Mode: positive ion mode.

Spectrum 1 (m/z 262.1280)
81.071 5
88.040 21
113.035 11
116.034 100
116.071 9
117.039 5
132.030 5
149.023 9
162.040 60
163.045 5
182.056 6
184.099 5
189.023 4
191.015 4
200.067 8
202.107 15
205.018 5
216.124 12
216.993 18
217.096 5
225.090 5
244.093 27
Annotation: Ion C11H20NO6+, likely [M+H]+ of C11H19NO6; structure open. Confidence 0.77. It comes off at 38 s.
Annotated peaks: 88.040 C3H6NO2+ (loss of C8H14O4); 116.034 C4H6NO3+ (loss of C7H14O3); 116.071 C5H10NO2+ (loss of C6H10O4); 149.023 C8H5O3+ (loss of C3H15NO3); 162.040 C5H8NO5+ (loss of C6H12O); 202.107 C9H16NO4+ (loss of C2H4O2); 216.124 C10H18NO4+ (loss of CH2O2)

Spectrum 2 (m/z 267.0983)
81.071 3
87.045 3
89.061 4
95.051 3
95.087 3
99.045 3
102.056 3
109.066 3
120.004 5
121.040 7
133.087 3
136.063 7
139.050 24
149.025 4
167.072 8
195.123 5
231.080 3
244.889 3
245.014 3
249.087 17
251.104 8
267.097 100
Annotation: Losses from the precursor: C6H10O4 to 121.040. Low-mass fragments fit 139.050 C6H7N2O2+. No formula scored well. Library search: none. It comes off at 41 s.

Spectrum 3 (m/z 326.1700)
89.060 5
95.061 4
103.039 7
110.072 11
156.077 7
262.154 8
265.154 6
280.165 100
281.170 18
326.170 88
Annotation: Ion C15H24N3O5+, likely [M+H]+ of C15H23N3O5; structure open. Class: Carboxylic acids and derivatives. Confidence 0.81. It comes off at 102 s.
Annotated peaks: 89.060 C4H9O2+; 95.061 C5H7N2+; 103.039 C4H7O3+; 110.072 C5H8N3+; 156.077 C6H10N3O2+ (loss of C9H14O3); 262.154 C14H20N3O2+ (loss of CH2O2 + H2O); 265.154 C14H21N2O3+ (loss of CH3NO2); 280.165 C14H22N3O3+ (loss of CH2O2); 326.170 precursor
Possible structures for C15H23N3O5 [M+H]+ (probability): O=C(O)CCCCCCCC(=O)NC(Cc1cnc[nH]1)C(=O)O (in silico): 0.20; not listed: 0.80

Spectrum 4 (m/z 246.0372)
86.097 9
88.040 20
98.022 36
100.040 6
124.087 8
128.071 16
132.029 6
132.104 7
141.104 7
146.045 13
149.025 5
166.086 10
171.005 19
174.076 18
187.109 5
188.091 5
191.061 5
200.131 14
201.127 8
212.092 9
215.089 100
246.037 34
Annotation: The ion is C10H9NNaO5+. This ion alone may not settle the call. Some main peaks are unassigned, so the spectrum may be mixed. It comes off at 41 s.

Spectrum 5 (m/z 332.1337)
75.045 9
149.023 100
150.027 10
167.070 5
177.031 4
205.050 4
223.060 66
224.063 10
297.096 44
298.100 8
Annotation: [M+NH4]+ of C14H18O8; a weak lead is bis(2,3-dihydroxypropyl) benzene-1,2-dicarboxylate, O=C(OCC(O)CO)c1ccccc1C(=O)OCC(O)CO or something close to it. Class: Benzene and substituted derivatives. Confidence 0.50. It comes off at 112 s.
Annotated peaks: 75.045 C3H7O2+; 149.023 C8H5O3+ (loss of C6H17NO5); 167.070 C9H11O3+ (loss of C5H11NO5); 205.050 C11H9O4+ (loss of C3H13NO4); 223.060 C11H11O5+ (loss of C3H11NO3); 297.096 C14H17O7+ (loss of H2O + NH3)
Possible structures for C14H18O8 [M+NH4]+ (probability): bis(2,3-dihydroxypropyl) benzene-1,2-dicarboxylate, O=C(OCC(O)CO)c1ccccc1C(=O)OCC(O)CO: 0.35; bis(2,3-dihydroxypropyl) benzene-1,4-dicarboxylate, O=C(OCC(O)CO)c1ccc(C(=O)OCC(O)CO)cc1: 0.05; not listed: 0.60

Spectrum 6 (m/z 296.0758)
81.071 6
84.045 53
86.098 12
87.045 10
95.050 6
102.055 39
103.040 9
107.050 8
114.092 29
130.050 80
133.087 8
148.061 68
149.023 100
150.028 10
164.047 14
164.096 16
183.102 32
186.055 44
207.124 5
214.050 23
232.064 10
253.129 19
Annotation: Ion C13H14NO7+, likely [M+H]+ of C13H13NO7; structure open. Confidence 0.79. It comes off at 65 s.
Annotated peaks: 84.045 C4H6NO+; 95.050 C6H7O+; 102.055 C4H8NO2+ (loss of C9H6O5); 103.040 C4H7O3+ (loss of C9H7NO4); 130.050 C5H8NO3+ (loss of C8H6O4); 148.061 C5H10NO4+ (loss of C8H4O3); 149.023 C8H5O3+ (loss of C5H9NO4); 164.047 C9H8O3+•; 186.055 C11H8NO2+ (loss of C2H6O5); 214.050 C12H8NO3+ (loss of CH6O4)
Possible structures for C13H13NO7 [M+H]+ (probability): 2-[(2-carboxybenzoyl)amino]pentanedioic acid, O=C(O)CCC(NC(=O)c1ccccc1C(=O)O)C(=O)O: 0.38; 2-(1,3-benzodioxole-5-carbonylamino)pentanedioic acid, O=C(O)CCC(NC(=O)c1ccc2c(c1)OCO2)C(=O)O: 0.04; 2-[(4-carboxybenzoyl)amino]pentanedioic acid, O=C(O)CCC(NC(=O)c1ccc(C(=O)O)cc1)C(=O)O (in silico): 0.04; not listed: 0.54

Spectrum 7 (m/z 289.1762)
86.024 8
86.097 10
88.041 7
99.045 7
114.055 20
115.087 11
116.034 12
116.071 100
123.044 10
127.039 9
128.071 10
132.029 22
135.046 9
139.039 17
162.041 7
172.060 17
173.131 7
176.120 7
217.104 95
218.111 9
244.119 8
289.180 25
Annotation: Losses from the precursor: C8H13NO5 to 86.097. Low-mass fragments fit 162.041 C6H4N5O+, 128.071 C6H10NO2+, 127.039 C6H7O3+, 123.044 C7H7O2+, 116.071 C5H10NO2+, 116.034 C4H6NO3+, 115.087 C5H11N2O+, 114.055 C5H8NO2+, 86.097 C5H12N+, 86.024 C3H4NO2+. No formula scored well. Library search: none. It comes off at 34 s.

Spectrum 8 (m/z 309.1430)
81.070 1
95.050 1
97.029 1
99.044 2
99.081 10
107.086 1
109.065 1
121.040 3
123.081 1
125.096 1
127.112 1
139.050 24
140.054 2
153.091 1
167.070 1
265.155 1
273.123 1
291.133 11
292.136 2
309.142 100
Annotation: Losses from the precursor: H2O to 291.133. Ranked ion formulas (unconfirmed): C15H21N2O5+ (91% of fragment height). The first would be C15H20N2O5 as [M+H]+. If C15H21N2O5+: fragment formulas: 291.133 C15H19N2O4+, 273.123 C15H17N2O3+, 265.155 C14H21N2O3+, 167.070 C9H11O3+, 153.091 C9H13O2+, 139.050 C6H7N2O2+, 127.112 C8H15O+, 121.040 C6H5N2O+, 109.065 C7H9O+, 107.086 C8H11+, 99.081 C6H11O+, 99.044 C5H7O2+, 97.029 C5H5O2+, 95.050 C6H7O+, 81.070 C6H9+. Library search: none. It comes off at 161 s.

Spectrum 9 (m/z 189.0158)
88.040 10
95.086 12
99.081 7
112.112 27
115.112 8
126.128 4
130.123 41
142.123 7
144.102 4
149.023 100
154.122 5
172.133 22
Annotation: No formula scored well. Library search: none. It comes off at 101 s.

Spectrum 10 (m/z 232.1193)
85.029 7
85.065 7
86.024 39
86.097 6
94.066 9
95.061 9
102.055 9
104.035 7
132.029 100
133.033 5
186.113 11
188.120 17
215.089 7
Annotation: Ion C10H18NO5+, likely [M+H]+ of C10H17NO5; structure open. Confidence 0.72. It comes off at 44 s.
Annotated peaks: 85.029 C4H5O2+ (loss of C6H13NO3); 85.065 C5H9O+ (loss of C5H9NO4); 86.024 C3H4NO2+ (loss of C7H14O3); 86.097 C5H12N+ (loss of C5H6O5); 94.066 C6H8N+ (loss of C4H10O5); 102.055 C4H8NO2+ (loss of C6H10O3); 104.035 C3H6NO3+ (loss of C7H12O2); 132.029 C4H6NO4+ (loss of C6H12O); 186.113 C9H16NO3+ (loss of CH2O2)

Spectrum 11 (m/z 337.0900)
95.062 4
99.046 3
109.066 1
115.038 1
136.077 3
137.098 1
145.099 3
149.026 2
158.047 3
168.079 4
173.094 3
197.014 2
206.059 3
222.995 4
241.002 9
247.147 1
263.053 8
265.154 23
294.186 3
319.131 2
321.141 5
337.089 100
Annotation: Low-mass fragments fit 158.047 C7H4N5+. No formula scored well. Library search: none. It comes off at 98 s.

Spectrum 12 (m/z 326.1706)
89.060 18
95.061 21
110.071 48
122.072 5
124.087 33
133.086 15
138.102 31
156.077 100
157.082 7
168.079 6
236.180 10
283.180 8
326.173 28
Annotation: Ion C15H24N3O5+, likely [M+H]+ of C15H23N3O5; structure open. Class: Carboxylic acids and derivatives. Confidence 0.85. It comes off at 72 s.
Annotated peaks: 89.060 C4H9O2+; 95.061 C5H7N2+; 110.071 C5H8N3+; 122.072 C6H8N3+; 124.087 C6H10N3+; 133.086 C6H13O3+ (loss of C9H11N3O2); 138.102 C7H12N3+ (loss of C8H12O5); 156.077 C6H10N3O2+ (loss of C9H14O3); 326.173 precursor
Possible structures for C15H23N3O5 [M+H]+ (probability): O=C(O)CCCCCCCC(=O)NC(Cc1cnc[nH]1)C(=O)O (in silico): 0.13; not listed: 0.87

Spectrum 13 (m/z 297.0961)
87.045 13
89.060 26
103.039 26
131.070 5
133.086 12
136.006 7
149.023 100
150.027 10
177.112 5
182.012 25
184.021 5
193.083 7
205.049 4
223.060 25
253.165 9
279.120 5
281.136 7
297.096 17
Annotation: Best ion formula, uncertain: C14H17O7+. Confidence 0.59. It comes off at 100 s.
Annotated peaks: 87.045 C4H7O2+; 89.060 C4H9O2+; 103.039 C4H7O3+ (loss of C10H10O4); 131.070 C6H11O3+ (loss of C8H6O4); 133.086 C6H13O3+ (loss of C8H4O4); 149.023 C8H5O3+ (loss of C6H12O4); 205.049 C11H9O4+ (loss of C3H8O3); 223.060 C11H11O5+ (loss of C3H6O2); 297.096 precursor

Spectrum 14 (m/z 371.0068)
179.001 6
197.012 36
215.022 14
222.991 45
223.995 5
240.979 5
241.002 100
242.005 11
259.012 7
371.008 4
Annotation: Reads as metal adduct ion. Confidence 0.71. It comes off at 99 s.

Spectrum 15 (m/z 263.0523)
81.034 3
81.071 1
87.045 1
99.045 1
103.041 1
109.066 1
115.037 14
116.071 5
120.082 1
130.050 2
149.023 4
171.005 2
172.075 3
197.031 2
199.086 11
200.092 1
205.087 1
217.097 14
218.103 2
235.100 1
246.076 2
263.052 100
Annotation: Low-mass fragments fit 130.050 C5H8NO3+, 116.071 C5H10NO2+, 81.034 C5H5O+. No formula scored well. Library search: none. It comes off at 107 s.

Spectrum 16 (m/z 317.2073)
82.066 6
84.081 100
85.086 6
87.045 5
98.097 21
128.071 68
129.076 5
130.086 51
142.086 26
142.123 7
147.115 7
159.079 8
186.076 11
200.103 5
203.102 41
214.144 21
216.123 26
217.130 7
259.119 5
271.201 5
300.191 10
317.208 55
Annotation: Ranked ion formulas (unconfirmed): C15H29N2O5+ (75% of fragment height). The first would be C15H28N2O5 as [M+H]+. If C15H29N2O5+: fragments: 271.201 C14H27N2O3+, 216.123 C10H18NO4+, 214.144 C11H20NO3+, 203.102 C8H15N2O4+, 186.076 C8H12NO4+, 142.123 C8H16NO+, 142.086 C7H12NO2+, 130.086 C6H12NO2+, 128.071 C6H10NO2+, 98.097 C6H12N+, 84.081 C5H10N+, 82.066 C5H8N+. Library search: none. It comes off at 77 s.

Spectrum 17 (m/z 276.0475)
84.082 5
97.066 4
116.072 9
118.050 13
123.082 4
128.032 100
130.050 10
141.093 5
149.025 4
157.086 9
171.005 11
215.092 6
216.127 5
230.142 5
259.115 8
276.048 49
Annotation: Tentatively 2-[[(1S)-1-carboxy-2-hydroxyethyl]carbamoyl]benzoic acid, O=C(O)c1ccccc1C(=O)NC(CO)C(=O)O (C11H11NO6, [M+Na]+). Confidence 0.58. It comes off at 37 s.
Annotated peaks: 118.050 C4H8NO3+ (loss of C7H3NaO3); 128.032 C3H7NNaO3+ (loss of C8H4O3); 130.050 C5H8NO3+ (loss of C6H3NaO3); 276.048 precursor
Possible structures for C11H11NO6 [M+Na]+ (probability): 2-[[(1S)-1-carboxy-2-hydroxyethyl]carbamoyl]benzoic acid, O=C(O)c1ccccc1C(=O)NC(CO)C(=O)O: 0.58; not listed: 0.42

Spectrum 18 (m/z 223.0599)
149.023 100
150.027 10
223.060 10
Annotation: Ion C11H11O5+, likely [M+H]+ of C11H10O5; structure open. Confidence 0.77. It comes off at 112 s.
Annotated peaks: 149.023 C8H5O3+ (loss of C3H6O2); 223.060 precursor
Possible structures for C11H10O5 [M+H]+ (probability): 2-(oxiran-2-ylmethoxycarbonyl)benzoic acid, O=C(O)c1ccccc1C(=O)OCC1CO1: 0.08; 4-hydroxy-4,5-dihydro-3H-2,6-benzodioxonine-1,7-dione, O=C1OCC(O)COC(=O)c2ccccc21: 0.06; not listed: 0.86

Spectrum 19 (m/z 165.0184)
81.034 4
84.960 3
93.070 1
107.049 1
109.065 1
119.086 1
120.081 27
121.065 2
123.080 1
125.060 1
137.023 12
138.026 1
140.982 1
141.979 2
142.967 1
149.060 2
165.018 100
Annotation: Losses from the precursor: CO to 137.023. No formula scored well. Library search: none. It comes off at 49 s.

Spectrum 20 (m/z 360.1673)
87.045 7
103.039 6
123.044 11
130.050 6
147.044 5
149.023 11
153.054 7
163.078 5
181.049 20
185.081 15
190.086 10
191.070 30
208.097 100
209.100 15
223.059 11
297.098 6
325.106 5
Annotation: Low-mass fragments fit 130.050 C5H8NO3+, 123.044 C7H7O2+, 103.039 C4H7O3+, 87.045 C4H7O2+. No formula scored well. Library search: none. It comes off at 112 s.

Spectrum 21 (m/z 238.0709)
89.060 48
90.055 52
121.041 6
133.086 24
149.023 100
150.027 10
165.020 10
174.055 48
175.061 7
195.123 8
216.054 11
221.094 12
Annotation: Ion C11H12NO5+, likely [M+H]+ of C11H11NO5; structure open. Confidence 0.79. It comes off at 68 s.
Annotated peaks: 90.055 C3H8NO2+ (loss of C8H4O3); 149.023 C8H5O3+ (loss of C3H7NO2); 174.055 C10H8NO2+ (loss of CH2O2 + H2O)

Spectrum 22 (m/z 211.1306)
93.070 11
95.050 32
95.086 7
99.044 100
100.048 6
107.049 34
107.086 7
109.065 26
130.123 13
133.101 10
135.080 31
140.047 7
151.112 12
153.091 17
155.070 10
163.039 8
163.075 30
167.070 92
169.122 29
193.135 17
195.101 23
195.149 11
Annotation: Low-mass fragments fit 135.080 C9H11O+, 130.123 C7H16NO+. No formula scored well. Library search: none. It comes off at 107 s.

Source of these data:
Source given for the study: environmental samples
Mass spectrometer: Q Exactive
Study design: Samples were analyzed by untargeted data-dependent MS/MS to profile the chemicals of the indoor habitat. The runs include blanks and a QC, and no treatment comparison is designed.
Material: surface swab
Extract: 50% ethanol swab
Setting: roommates apartment
Title: MS Human Habitat Group 4
Repository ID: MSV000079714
